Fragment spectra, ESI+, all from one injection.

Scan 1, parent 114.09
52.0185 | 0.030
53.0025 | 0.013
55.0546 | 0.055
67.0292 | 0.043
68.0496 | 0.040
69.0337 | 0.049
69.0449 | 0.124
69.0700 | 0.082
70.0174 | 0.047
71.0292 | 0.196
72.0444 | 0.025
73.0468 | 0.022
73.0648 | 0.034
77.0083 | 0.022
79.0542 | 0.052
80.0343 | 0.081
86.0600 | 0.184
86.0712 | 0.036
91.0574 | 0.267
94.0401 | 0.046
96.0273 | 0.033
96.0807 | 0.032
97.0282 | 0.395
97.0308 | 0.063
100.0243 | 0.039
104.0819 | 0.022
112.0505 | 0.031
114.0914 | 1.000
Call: Fragments with one fitting formula: 96.0807 C6H10N+, 86.0712 C3H8N3+, 86.0600 C4H8NO+, 73.0648 C4H9O+, 72.0444 C3H6NO+, 69.0700 C5H9+, 69.0449 C3H5N2+, 69.0337 C4H5O+, 68.0496 C4H6N+, 55.0546 C4H7+. No formula scored well. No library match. RT = 17.8 min

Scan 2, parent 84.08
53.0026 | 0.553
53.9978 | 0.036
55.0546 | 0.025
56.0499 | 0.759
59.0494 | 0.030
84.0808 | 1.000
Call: Fragments with one fitting formula: 56.0499 C3H6N+. No formula scored well. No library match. RT = 17.9 min

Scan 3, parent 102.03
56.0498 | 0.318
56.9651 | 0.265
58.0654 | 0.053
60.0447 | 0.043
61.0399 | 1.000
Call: No formula scored well. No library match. RT = 17.9 min

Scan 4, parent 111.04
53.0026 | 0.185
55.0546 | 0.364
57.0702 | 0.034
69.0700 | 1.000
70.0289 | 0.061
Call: No formula scored well. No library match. RT = 17.9 min

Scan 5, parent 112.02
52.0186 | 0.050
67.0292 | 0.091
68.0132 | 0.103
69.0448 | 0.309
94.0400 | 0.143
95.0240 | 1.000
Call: No formula scored well. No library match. RT = 17.9 min

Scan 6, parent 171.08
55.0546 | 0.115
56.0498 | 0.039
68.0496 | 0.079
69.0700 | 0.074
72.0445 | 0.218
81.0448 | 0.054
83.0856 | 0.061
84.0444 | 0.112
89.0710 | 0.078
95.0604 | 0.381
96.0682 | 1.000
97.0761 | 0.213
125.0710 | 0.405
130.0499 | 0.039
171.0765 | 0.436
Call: Fragments with one fitting formula: 83.0856 C6H11+, 69.0700 C5H9+, 55.0546 C4H7+. No formula scored well. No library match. RT = 17.9 min

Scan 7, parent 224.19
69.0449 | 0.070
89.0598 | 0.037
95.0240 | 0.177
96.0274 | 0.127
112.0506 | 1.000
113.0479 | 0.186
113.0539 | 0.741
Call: No formula scored well. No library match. RT = 17.9 min

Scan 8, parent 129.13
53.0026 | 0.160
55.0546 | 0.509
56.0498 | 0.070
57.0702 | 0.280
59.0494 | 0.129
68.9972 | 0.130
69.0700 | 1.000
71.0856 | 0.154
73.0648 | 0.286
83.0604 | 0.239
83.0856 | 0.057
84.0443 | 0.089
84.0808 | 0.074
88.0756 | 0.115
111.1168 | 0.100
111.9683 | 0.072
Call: No formula scored well. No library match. RT = 18.1 min

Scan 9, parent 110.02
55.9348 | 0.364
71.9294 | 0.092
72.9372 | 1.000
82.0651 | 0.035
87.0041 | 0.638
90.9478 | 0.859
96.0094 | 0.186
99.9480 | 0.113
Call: Likely inorganic or metal-containing ion. (p = 0.80). RT = 18.2 min

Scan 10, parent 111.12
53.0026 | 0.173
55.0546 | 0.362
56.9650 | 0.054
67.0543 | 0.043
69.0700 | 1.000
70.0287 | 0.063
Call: No formula scored well. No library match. RT = 18.2 min

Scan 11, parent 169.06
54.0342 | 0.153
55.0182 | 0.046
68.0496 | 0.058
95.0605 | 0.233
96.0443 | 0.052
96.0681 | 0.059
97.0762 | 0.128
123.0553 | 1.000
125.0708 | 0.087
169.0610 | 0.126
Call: Fragments with one fitting formula: 125.0708 C6H9N2O+, 123.0553 C6H7N2O+, 97.0762 C5H9N2+, 96.0443 C5H6NO+, 95.0605 C5H7N2+, 68.0496 C4H6N+, 54.0342 C3H4N+. No formula scored well. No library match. RT = 18.2 min

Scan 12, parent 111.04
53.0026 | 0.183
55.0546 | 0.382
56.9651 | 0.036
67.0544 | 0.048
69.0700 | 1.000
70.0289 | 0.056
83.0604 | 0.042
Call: No formula scored well. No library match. RT = 18.3 min

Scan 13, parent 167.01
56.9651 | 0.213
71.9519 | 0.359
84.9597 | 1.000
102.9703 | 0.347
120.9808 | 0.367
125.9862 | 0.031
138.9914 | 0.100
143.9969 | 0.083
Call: Likely inorganic or metal-containing ion. (p = 0.80). RT = 18.3 min

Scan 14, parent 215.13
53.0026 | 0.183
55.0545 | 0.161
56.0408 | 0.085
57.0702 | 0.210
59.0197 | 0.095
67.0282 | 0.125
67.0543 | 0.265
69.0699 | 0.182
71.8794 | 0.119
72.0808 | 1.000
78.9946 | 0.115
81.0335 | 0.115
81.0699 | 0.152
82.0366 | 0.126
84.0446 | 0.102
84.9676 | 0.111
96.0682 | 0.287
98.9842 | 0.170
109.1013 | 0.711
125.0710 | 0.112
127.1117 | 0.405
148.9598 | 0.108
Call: Fragments with one fitting formula: 109.1013 C8H13+, 81.0699 C6H9+, 72.0808 C4H10N+, 69.0699 C5H9+, 67.0543 C5H7+, 57.0702 C4H9+, 55.0545 C4H7+. No formula scored well. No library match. RT = 18.3 min

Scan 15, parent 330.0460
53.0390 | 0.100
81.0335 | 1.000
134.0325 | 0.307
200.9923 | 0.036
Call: Fragments with one fitting formula: 81.0335 C5H5O+, 53.0390 C4H5+. No formula scored well. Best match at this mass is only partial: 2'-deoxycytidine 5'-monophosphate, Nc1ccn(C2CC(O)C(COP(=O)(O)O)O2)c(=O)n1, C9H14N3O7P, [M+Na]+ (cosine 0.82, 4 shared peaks). RT = 18.3 min

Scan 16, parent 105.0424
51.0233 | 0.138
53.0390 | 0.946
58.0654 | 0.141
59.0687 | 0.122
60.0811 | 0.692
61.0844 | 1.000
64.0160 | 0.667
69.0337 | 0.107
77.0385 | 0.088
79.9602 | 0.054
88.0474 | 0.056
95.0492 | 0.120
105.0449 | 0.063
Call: Fragments with one fitting formula: 53.0390 C4H5+, 51.0233 C4H3+. No formula scored well. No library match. RT = 18.4 min

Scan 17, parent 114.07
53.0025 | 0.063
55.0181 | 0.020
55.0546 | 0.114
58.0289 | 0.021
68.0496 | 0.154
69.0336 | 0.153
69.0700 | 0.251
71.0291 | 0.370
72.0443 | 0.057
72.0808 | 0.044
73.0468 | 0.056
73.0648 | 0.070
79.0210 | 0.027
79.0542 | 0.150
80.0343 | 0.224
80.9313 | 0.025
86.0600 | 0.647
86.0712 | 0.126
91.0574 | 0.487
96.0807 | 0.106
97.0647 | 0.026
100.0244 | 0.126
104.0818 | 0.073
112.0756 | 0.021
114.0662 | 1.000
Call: No formula scored well. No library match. RT = 18.4 min

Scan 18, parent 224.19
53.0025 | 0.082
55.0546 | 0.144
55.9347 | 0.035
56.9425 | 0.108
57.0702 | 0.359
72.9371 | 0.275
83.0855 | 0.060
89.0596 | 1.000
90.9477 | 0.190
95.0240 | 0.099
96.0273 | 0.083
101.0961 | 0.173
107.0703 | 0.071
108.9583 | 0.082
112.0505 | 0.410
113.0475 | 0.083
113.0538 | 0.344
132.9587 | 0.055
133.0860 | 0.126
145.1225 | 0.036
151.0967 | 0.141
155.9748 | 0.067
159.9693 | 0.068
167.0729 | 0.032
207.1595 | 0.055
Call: No formula scored well. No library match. RT = 18.4 min

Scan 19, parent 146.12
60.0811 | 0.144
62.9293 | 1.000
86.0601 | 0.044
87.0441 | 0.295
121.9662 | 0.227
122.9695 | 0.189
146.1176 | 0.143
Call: No formula scored well. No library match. RT = 18.4 min

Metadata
Instrument: Q Exactive
Material: metabolite standard mixture 2 (amino acids, organic acids, sugars, lactones, carnitine, choline)
Method: MS/MS fragmentation, positive mode
Run type: standard
Data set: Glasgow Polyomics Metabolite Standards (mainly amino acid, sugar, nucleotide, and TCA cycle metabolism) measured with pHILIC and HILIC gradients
